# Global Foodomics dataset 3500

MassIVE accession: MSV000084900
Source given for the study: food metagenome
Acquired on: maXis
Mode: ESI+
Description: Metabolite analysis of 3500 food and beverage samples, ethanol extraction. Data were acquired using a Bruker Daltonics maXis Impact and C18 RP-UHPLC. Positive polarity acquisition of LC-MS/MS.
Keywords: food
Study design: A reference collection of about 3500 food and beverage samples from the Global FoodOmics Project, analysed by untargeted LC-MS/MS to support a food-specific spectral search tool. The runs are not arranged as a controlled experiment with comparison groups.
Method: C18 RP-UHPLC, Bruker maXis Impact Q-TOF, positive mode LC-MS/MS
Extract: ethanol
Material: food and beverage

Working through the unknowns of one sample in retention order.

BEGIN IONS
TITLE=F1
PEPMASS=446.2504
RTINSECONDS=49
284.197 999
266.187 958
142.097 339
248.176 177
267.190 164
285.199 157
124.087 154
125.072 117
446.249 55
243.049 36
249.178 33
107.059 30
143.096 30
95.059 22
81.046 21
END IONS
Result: C20H36N3O8+; most likely C20H35N3O8 as [M+H]+. No structure assigned.
Annotated peaks: 124.087: C6H10N3+; 125.072: C6H9N2O+; 142.097: C6H12N3O+; 248.176: C14H22N3O+; 266.187: C14H24N3O2+; 284.197: C14H26N3O3+; 446.249: C20H36N3O8+ precursor

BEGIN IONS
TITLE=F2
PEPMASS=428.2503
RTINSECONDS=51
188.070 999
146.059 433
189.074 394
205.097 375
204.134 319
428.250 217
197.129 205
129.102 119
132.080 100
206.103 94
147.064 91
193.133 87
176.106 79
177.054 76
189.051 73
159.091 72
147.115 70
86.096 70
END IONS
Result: Tentatively CC(C)CC(NC(=O)C1CCCN1)C(=O)NC(CCC(N)=O)C(=O)NC(C)C(=O)O or a related isomer (C19H33N5O6, [M+H]+). A better scan would help confirm this.
Annotated peaks: 86.096: C5H12N+; 129.102: C6H13N2O+; 132.080: C9H10N+; 146.059: C9H8NO+; 159.091: C10H11N2+; 176.106: C11H14NO+; 177.054: C10H9O3+; 188.070: C11H10NO2+; 189.051: C6H9N2O5+; 193.133: C11H17N2O+; 197.129: C10H17N2O2+; 204.134: C8H18N3O3+; 205.097: C11H13N2O2+; 428.250: C19H34N5O6+ precursor
Chance of each structure for C19H33N5O6 [M+H]+: CC(C)CC(NC(=O)C1CCCN1)C(=O)NC(CCC(N)=O)C(=O)NC(C)C(=O)O 0.26; CCC(C)C(NC(=O)C1CCCN1)C(=O)NC(CCC(N)=O)C(=O)NC(C)C(=O)O 0.21; not listed 0.53

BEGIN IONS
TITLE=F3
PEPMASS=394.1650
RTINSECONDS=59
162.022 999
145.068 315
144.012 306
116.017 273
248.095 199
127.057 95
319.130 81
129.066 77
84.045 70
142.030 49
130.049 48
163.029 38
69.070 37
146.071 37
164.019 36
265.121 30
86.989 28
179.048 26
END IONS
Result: Tentatively CCCC(O)CSCC(NC(=O)CCC(N)C(=O)O)C(=O)NCC(=O)O or a related isomer (C15H27N3O7S, [M+H]+).
Annotated peaks: 84.045: C4H6NO+; 116.017: C4H6NOS+; 127.057: C7H11S+; 129.066: C5H9N2O2+; 130.049: C5H8NO3+; 144.012: C5H6NO2S+; 145.068: C7H13OS+; 162.022: C5H8NO3S+; 248.095: C10H18NO4S+
Chance of each structure for C15H27N3O7S [M+H]+: NC(CCC(=O)NC(CSCCCCCO)C(=O)NCC(=O)O)C(=O)O 0.09; CC(C)(CCO)SCC(NC(=O)CCC(N)C(=O)O)C(=O)NCC(=O)O 0.09; CCCC(O)CSCC(NC(=O)CCC(N)C(=O)O)C(=O)NCC(=O)O 0.05; not listed 0.77

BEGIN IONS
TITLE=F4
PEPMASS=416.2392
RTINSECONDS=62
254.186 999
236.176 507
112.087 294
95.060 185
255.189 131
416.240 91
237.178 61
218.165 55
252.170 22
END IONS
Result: C19H34N3O7+; most likely C19H33N3O7 as [M+H]+. No structure assigned.
Annotated peaks: 95.060: C5H7N2+; 112.087: C5H10N3+; 218.165: C13H20N3+; 236.176: C13H22N3O+; 254.186: C13H24N3O2+; 416.240: C19H34N3O7+ precursor

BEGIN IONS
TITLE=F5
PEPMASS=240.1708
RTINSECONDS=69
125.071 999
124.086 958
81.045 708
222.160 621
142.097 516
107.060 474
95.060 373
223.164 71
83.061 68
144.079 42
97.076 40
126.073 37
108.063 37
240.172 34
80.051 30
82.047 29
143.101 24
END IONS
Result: [M+H]+ of C12H21N3O2, probably CCCCCC(=O)NC(CO)Cc1cnc[nH]1. Likely class: Fatty Acyls.
Annotated peaks: 81.045: C4H5N2+ (*Cc1cnc[nH]1); 83.061: C4H7N2+ (*Cc1cnc[nH]1); 95.060: C5H7N2+; 107.060: C6H7N2+; 124.086: C6H10N3+; 125.071: C6H9N2O+ (*C(CO)Cc1cnc[nH]1); 142.097: C6H12N3O+ (*NC(CO)Cc1cnc[nH]1); 222.160: C12H20N3O+; 240.172: C12H22N3O2+ precursor
Chance of each structure for C12H21N3O2 [M+H]+: CCCCCC(=O)NC(CO)Cc1cnc[nH]1 0.73; not listed 0.27

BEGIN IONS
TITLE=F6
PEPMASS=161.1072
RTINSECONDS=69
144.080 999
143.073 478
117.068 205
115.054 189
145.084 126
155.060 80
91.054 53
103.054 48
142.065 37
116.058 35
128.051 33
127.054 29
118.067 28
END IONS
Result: [M+H]+ of C10H12N2, probably Tryptamine, NCCc1c[nH]c2ccccc12. Likely class: Indoles and derivatives.
Annotated peaks: 91.054: C7H7+; 103.054: C8H7+; 115.054: C9H7+; 143.073: C10H9N+•; 144.080: C10H10N+
Chance of each structure for C10H12N2 [M+H]+: Tryptamine, NCCc1c[nH]c2ccccc12 0.83; not listed 0.17

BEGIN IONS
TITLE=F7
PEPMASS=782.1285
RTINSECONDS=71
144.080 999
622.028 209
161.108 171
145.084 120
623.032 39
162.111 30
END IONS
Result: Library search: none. Formula: undetermined. By mass alone: 161.108 C10H13N2+, 144.080 C10H10N+.

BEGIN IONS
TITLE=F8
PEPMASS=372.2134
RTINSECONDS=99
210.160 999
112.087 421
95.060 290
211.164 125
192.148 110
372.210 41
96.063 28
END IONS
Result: C17H30N3O6+; most likely C17H29N3O6 as [M+H]+. No structure assigned.
Annotated peaks: 95.060: C5H7N2+; 112.087: C5H10N3+; 210.160: C11H20N3O+; 372.210: C17H30N3O6+ precursor
Chance of each structure for C17H29N3O6 [M+H]+: CCCCCC(=O)NCCc1cncn1C1OC(CO)C(O)C(O)C1O (in silico) 0.13; not listed 0.87

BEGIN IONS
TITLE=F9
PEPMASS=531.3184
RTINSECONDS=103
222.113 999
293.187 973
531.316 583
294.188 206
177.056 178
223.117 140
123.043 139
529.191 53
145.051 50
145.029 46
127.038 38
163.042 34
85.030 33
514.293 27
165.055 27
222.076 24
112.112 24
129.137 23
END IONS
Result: [M+H]+ of C28H42N4O6, probably Kukoamine A, O=C(CCc1ccc(O)c(O)c1)NCCCNCCCCNCCCNC(=O)CCc1ccc(O)c(O)c1.
Annotated peaks: 123.043: C7H7O2+ (*Cc1ccc(O)c(O)c1); 145.029: C9H5O2+; 145.051: C7H5N4+; 222.113: C12H16NO3+ (*CCCNC(=O)CCc1ccc(O)c(O)c1); 293.187: C16H25N2O3+ (*CCCCNCCCNC(=O)CCc1ccc(O)c(O)c1); 531.316: C28H43N4O6+ precursor
Chance of each structure for C28H42N4O6 [M+H]+: Kukoamine A, O=C(CCc1ccc(O)c(O)c1)NCCCNCCCCNCCCNC(=O)CCc1ccc(O)c(O)c1 0.81; Kukoamine B, NCCCN(CCCCNCCCNC(=O)CCc1ccc(O)c(O)c1)C(=O)CCc1ccc(O)c(O)c1 0.14; not listed 0.05

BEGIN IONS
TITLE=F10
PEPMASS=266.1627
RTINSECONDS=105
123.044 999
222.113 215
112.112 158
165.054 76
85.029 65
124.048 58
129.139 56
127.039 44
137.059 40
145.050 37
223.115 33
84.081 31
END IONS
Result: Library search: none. Formula: undetermined. By mass alone: 129.139 C7H17N2+, 112.112 C7H14N+.

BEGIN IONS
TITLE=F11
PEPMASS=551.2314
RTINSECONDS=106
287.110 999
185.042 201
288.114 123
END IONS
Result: Ion formula probably C22H40NaO14+.
Annotated peaks: 185.042: C6H10NaO5+; 287.110: C11H20NaO7+

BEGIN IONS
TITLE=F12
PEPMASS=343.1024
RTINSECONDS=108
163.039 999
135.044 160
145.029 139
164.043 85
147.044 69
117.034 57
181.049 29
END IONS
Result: Tentatively Caffeic acid hexoside, O=C(C=Cc1ccc(O)c(O)c1)OC1OC(CO)C(O)C(O)C1O or a related isomer (C15H18O9, [M+H]+).
Annotated peaks: 117.034: C8H5O+; 135.044: C8H7O2+; 145.029: C9H5O2+; 147.044: C9H7O2+; 163.039: C9H7O3+
Chance of each structure for C15H18O9 [M+H]+: Caffeic acid hexoside, O=C(C=Cc1ccc(O)c(O)c1)OC1OC(CO)C(O)C(O)C1O 0.60; Caffeic acid 3-glucoside, O=C(O)C=Cc1ccc(O)c(OC2OC(CO)C(O)C(O)C2O)c1 0.04; not listed 0.36

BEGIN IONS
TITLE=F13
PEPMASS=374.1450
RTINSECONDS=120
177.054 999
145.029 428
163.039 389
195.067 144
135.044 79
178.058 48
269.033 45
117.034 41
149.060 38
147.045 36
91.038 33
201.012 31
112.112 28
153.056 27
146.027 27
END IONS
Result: Tentatively COc1cc(C=CC(=O)O)ccc1OC1OC(CO)C(O)C(O)C1O or a related isomer (C16H20O9, [M+NH4]+).
Annotated peaks: 135.044: C8H7O2+; 145.029: C9H5O2+; 163.039: C9H7O3+; 177.054: C10H9O3+
Chance of each structure for C16H20O9 [M+NH4]+: COc1cc(C=CC(=O)O)ccc1OC1OC(CO)C(O)C(O)C1O 0.35; Feruloyl Hexoside, COc1cc(C=CC(=O)OC2OC(CO)C(O)C(O)C2O)ccc1O 0.12; not listed 0.53

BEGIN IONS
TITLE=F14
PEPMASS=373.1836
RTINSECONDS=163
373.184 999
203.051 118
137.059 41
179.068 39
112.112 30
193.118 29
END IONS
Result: Composition C16H30NaO8+; not identified further. A better scan would help confirm this.

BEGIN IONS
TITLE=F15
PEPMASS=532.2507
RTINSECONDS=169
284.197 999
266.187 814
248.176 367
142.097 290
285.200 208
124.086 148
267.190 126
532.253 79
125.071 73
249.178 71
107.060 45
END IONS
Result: Ion formula probably C23H38N3O11+.
Annotated peaks: 107.060: C6H7N2+; 124.086: C6H10N3+; 125.071: C6H9N2O+; 142.097: C6H12N3O+; 248.176: C14H22N3O+; 266.187: C14H24N3O2+; 284.197: C14H26N3O3+; 532.253: C23H38N3O11+ precursor

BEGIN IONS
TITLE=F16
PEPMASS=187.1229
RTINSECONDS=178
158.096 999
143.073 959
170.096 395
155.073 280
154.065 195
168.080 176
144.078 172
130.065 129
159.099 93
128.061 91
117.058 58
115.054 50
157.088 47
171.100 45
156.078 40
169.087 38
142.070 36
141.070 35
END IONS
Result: Tentatively Tetrahydroharman, CC1NCCc2c1[nH]c1ccccc21 (C12H14N2, [M+H]+).
Annotated peaks: 115.054: C9H7+; 130.065: C9H8N+; 143.073: C10H9N+•; 155.073: C11H9N+•; 158.096: C11H12N+; 170.096: C12H12N+
Chance of each structure for C12H14N2 [M+H]+: Tetrahydroharman, CC1NCCc2c1[nH]c1ccccc21 0.63; 1-methyl-2,3,4,5-tetrahydro-1H-pyrido[4,3-b]indole, CC1NCCc2[nH]c3ccccc3c21 0.06; not listed 0.31

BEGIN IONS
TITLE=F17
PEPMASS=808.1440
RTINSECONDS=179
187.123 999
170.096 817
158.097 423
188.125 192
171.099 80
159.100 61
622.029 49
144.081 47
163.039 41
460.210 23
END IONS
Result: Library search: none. Formula: undetermined. By mass alone: 170.096 C12H12N+, 158.097 C11H12N+.

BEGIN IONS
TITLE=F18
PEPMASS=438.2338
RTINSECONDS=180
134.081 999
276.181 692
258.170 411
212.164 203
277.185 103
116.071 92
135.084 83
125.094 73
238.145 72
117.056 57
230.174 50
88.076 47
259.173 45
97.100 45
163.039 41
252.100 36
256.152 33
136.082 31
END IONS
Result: Ion formula probably C19H36NO10+.
Annotated peaks: 88.076: C4H10NO+; 97.100: C7H13+; 116.071: C5H10NO2+; 134.081: C5H12NO3+; 163.039: C9H7O3+; 212.164: C12H22NO2+; 230.174: C12H24NO3+; 258.170: C13H24NO4+; 276.181: C13H26NO5+

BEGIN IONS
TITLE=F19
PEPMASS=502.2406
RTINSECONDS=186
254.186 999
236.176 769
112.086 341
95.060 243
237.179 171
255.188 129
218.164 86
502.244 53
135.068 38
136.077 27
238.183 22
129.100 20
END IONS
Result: Ion formula probably C22H36N3O10+.
Annotated peaks: 95.060: C5H7N2+; 112.086: C5H10N3+; 218.164: C13H20N3+; 236.176: C13H22N3O+; 254.186: C13H24N3O2+; 502.244: C22H36N3O10+ precursor

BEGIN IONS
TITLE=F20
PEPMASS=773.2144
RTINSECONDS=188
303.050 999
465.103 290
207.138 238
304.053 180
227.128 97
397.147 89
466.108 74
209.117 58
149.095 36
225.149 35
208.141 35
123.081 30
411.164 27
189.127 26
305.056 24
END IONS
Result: Tentatively CC1OC(OCC2OC(Oc3cc(O)c4c(=O)c(OC5OC(CO)C(O)C(O)C5O)c(-c5ccc(O)c(O)c5)oc4c3)C(O)C(O)C2O)C(O)C(O)C1O or a related isomer (C33H40O21, [M+H]+).
Annotated peaks: 207.138: C13H19O2+; 209.117: C12H17O3+; 227.128: C12H19O4+; 303.050: C15H11O7+; 397.147: C19H25O9+; 465.103: C21H21O12+

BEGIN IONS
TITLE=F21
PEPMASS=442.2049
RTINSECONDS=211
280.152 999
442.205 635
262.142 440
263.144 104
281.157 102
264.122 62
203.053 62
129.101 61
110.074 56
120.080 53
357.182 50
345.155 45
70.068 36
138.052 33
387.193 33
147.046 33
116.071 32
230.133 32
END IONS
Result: C19H33NNaO9+; most likely C19H33NO9 as [M+Na]+. No structure assigned.
Annotated peaks: 120.080: C8H10N+; 203.053: C6H12NaO6+; 262.142: C13H21NNaO3+; 280.152: C13H23NNaO4+; 345.155: C16H25O8+; 442.205: C19H33NNaO9+ precursor

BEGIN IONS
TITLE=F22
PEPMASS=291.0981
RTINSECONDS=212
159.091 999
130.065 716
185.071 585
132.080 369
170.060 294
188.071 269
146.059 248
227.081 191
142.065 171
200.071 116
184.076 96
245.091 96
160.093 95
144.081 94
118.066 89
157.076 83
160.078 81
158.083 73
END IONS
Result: Tentatively Malonyltryptophan, O=C(O)CC(=O)NC(Cc1c[nH]c2ccccc12)C(=O)O (C14H14N2O5, [M+H]+). Likely class: Carboxylic acids and derivatives.
Annotated peaks: 118.066: C8H8N+; 130.065: C9H8N+; 132.080: C9H10N+; 142.065: C10H8N+; 144.081: C10H10N+; 146.059: C9H8NO+; 157.076: C10H9N2+; 159.091: C10H11N2+; 170.060: C11H8NO+; 184.076: C12H10NO+; 185.071: C11H9N2O+; 188.071: C11H10NO2+; 200.071: C12H10NO2+; 227.081: C13H11N2O2+; 245.091: C13H13N2O3+
Chance of each structure for C14H14N2O5 [M+H]+: Malonyltryptophan, O=C(O)CC(=O)NC(Cc1c[nH]c2ccccc12)C(=O)O 0.67; not listed 0.33

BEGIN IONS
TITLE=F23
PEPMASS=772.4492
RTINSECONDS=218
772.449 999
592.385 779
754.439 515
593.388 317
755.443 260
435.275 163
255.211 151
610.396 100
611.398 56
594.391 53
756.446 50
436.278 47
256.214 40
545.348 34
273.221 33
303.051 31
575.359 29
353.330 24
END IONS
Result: C39H66NO14+; most likely C39H65NO14 as [M+H]+. No structure assigned.
Annotated peaks: 255.211: C19H27+; 273.221: C19H29O+; 435.275: C25H39O6+; 545.348: C32H49O7+; 592.385: C33H54NO8+; 610.396: C33H56NO9+; 611.398: C30H59O12+; 754.439: C39H64NO13+; 755.443: C39H65NO13+•; 772.449: C39H66NO14+ precursor

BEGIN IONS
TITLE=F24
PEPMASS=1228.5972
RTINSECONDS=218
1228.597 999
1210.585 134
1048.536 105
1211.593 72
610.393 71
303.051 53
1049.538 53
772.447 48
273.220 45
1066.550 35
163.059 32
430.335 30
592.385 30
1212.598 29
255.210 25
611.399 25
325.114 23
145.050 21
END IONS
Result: C56H94NO28+; most likely C56H93NO28 as [M+H]+. No structure assigned.
Annotated peaks: 145.050: C6H9O4+; 255.210: C19H27+; 273.220: C19H29O+; 303.051: C15H11O7+; 325.114: C15H19NO7+•; 772.447: C39H66NO14+; 1049.538: C47H85O25+; 1210.585: C56H92NO27+; 1211.593: C56H93NO27+•; 1228.597: C56H94NO28+ precursor
Chance of each structure for C56H93NO28 [M+H]+: CC1C2NCC(COC3OC(CO)C(O)C(O)C3O)CC2(O)OC2CC3C4CCC5CC(OC6OC(CO)C(OC7OC(CO)C(O)C(OC8OCC(O)C(O)C8O)C7OC7OC(CO)C(O)C(O)C7O)C(O)C6O)CCC5(C)C4CCC3(C)C21 0.07; CC1C2C(CC3C4CCC5CC(OC6OC(CO)C(OC7OC(CO)C(O)C(OC8OCC(O)C(O)C8O)C7OC7OC(CO)C(O)C(O)C7O)C(O)C6O)CCC5(C)C4CCC32C)OC12NCC(COC1OC(CO)C(O)C(O)C1O)CC2O (in silico) 0.03; not listed 0.90

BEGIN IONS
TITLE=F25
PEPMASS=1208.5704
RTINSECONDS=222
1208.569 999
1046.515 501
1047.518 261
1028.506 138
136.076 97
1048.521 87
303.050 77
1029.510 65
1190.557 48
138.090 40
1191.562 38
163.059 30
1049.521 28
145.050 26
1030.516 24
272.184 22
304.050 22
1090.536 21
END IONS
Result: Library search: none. Formula: undetermined. Neutral losses: C6H10O5 to 1046.515, C6H12O6 to 1028.506. By mass alone: 136.076 C8H10NO+. Commonly read as 136.076 (tyrosine immonium), though other structures fit.
